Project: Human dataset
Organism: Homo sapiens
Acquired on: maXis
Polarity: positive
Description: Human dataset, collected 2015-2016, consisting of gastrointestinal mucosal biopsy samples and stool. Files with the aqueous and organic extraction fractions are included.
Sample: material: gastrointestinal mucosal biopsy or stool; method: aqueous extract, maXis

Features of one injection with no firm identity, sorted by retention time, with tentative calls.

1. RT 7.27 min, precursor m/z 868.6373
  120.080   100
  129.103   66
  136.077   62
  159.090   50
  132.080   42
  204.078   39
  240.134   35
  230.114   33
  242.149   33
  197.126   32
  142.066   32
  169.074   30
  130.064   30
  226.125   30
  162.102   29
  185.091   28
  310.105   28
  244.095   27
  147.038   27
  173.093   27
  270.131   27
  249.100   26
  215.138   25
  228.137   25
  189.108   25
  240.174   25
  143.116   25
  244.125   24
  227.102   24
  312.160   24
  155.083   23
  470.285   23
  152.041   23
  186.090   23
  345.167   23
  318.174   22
Fragments with one fitting formula: 142.066 C10H8N+.

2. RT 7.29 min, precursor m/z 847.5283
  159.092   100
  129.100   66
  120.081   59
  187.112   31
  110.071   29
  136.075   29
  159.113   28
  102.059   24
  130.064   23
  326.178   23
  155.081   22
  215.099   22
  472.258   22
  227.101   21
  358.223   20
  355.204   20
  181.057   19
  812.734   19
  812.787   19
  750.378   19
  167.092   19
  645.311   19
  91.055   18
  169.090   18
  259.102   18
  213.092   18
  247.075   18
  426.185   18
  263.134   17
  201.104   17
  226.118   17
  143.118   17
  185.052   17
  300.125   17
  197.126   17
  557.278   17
Fragments with one fitting formula: 91.055 C7H7+.

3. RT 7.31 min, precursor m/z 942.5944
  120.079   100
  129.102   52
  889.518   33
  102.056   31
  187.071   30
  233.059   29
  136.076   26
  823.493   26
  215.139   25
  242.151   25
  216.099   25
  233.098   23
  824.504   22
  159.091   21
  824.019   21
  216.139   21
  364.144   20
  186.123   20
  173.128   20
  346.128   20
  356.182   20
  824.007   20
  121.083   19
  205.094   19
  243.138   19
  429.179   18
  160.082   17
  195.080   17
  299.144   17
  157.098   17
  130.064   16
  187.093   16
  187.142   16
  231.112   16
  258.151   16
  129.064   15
Fragments with one fitting formula: 136.076 C8H10NO+, 102.056 C4H8NO2+.

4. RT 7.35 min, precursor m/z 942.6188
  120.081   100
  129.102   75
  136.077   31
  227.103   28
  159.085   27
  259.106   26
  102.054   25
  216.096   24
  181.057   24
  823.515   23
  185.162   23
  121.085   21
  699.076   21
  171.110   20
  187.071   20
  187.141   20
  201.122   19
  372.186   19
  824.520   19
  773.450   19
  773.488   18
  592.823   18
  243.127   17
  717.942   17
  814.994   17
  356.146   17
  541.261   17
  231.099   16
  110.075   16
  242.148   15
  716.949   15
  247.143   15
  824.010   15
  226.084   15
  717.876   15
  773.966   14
Fragments with one fitting formula: 102.054 C4H8NO2+.

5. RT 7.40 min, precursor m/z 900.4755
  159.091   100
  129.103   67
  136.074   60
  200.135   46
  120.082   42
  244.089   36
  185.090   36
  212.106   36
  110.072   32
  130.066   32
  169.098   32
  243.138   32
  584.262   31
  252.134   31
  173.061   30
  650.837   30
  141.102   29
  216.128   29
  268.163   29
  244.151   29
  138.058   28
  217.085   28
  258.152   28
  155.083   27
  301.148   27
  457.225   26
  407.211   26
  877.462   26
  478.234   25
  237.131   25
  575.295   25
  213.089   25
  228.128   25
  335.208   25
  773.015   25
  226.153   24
Fragments with one fitting formula: 130.066 C9H8N+.

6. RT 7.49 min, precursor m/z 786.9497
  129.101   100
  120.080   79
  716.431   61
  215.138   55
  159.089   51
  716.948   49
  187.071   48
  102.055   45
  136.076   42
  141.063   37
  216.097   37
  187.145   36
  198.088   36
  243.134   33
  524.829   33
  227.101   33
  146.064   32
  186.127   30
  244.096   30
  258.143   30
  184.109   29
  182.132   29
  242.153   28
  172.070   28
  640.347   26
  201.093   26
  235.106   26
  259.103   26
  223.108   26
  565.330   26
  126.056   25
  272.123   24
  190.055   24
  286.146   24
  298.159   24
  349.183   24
Fragments with one fitting formula: 172.070 C6H10N3O3+, 102.055 C4H8NO2+.

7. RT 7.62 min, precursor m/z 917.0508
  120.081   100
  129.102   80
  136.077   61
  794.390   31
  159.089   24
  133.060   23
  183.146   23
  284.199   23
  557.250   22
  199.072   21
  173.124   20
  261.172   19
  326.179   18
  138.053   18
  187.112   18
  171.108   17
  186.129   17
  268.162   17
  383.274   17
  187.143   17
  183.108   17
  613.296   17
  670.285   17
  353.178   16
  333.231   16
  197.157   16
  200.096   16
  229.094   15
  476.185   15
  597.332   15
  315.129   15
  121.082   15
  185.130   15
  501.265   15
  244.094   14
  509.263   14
No annotation.

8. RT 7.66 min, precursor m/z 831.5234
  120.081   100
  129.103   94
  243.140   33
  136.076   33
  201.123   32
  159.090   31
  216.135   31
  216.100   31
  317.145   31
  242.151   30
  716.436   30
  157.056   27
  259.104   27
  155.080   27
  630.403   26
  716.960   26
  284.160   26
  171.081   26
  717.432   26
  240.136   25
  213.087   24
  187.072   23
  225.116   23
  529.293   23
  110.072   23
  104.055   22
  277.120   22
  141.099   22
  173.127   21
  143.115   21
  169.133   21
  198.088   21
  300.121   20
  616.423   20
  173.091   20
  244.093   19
Fragments with one fitting formula: 136.076 C8H10NO+.

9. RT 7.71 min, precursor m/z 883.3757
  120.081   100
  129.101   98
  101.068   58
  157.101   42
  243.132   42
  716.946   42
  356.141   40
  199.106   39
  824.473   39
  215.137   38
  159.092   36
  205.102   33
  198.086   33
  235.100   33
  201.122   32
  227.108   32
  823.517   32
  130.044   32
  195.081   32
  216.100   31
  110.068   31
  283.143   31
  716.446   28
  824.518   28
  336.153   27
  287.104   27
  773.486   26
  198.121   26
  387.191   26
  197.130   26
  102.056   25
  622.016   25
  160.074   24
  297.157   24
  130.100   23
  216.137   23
Fragments with one fitting formula: 157.101 C12H13+, 102.056 C4H8NO2+.

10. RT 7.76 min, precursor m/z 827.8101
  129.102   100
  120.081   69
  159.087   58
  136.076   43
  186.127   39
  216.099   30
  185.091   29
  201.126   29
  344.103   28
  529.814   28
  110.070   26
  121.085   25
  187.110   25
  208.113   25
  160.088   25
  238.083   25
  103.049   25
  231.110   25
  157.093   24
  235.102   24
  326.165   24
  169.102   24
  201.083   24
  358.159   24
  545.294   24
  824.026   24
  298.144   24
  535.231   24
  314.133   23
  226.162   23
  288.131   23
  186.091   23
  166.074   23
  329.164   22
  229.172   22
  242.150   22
Fragments with one fitting formula: 169.102 C13H13+, 103.049 C3H7N2O2+.

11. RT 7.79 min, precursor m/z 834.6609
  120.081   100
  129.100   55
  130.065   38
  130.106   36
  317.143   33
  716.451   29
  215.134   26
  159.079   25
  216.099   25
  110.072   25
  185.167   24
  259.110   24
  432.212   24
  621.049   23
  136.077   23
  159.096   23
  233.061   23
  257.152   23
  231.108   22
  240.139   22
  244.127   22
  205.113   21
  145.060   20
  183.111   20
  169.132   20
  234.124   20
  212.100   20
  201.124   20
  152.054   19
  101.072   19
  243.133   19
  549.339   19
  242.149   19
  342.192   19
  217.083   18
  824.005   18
Fragments with one fitting formula: 145.060 C5H9N2O3+, 136.077 C8H10NO+, 130.065 C9H8N+, 101.072 C4H9N2O+.

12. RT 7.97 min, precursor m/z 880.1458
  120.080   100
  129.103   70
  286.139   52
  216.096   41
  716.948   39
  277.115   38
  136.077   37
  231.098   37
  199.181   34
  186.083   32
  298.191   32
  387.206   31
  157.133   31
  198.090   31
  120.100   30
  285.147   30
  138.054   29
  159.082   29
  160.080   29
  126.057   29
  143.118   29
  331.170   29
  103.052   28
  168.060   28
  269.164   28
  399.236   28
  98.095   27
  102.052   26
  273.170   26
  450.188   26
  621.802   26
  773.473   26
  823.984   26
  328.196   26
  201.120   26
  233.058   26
Fragments with one fitting formula: 98.095 C6H12N+.

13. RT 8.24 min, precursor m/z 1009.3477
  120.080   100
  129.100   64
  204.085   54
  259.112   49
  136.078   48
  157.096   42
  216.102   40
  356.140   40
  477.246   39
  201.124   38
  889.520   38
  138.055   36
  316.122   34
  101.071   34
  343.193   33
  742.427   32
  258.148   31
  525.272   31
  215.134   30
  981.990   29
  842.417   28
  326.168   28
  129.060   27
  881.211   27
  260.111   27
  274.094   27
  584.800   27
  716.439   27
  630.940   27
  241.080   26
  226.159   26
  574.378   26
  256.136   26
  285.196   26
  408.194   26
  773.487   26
Fragments with one fitting formula: 101.071 C4H9N2O+.

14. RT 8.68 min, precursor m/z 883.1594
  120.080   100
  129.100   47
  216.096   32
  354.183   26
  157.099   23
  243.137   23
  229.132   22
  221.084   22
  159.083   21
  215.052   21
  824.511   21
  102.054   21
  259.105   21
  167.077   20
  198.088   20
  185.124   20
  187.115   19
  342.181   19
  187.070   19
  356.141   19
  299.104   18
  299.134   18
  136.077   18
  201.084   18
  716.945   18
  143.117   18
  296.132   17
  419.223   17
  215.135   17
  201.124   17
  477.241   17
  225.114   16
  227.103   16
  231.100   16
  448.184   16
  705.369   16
Fragments with one fitting formula: 136.077 C8H10NO+, 102.054 C4H8NO2+.

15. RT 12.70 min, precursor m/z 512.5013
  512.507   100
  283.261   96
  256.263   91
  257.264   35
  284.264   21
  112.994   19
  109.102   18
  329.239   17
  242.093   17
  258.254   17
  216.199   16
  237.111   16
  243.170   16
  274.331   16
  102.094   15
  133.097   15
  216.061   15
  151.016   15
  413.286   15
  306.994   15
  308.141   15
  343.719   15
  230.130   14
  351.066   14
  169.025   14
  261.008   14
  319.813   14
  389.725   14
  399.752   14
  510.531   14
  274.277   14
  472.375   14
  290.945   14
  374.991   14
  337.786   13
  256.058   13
Tentative composition C32H66NO3+. Some main peaks are unassigned, so the spectrum may be mixed.

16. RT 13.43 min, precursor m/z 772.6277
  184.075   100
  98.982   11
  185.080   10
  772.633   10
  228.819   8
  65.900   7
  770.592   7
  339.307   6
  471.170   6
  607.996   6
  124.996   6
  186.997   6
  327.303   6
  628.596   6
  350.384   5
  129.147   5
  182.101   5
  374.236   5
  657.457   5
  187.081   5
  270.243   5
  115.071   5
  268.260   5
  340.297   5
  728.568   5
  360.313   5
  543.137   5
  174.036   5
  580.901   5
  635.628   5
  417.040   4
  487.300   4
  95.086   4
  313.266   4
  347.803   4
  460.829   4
Tentative composition C43H87N3O6P+. (p = 0.58)
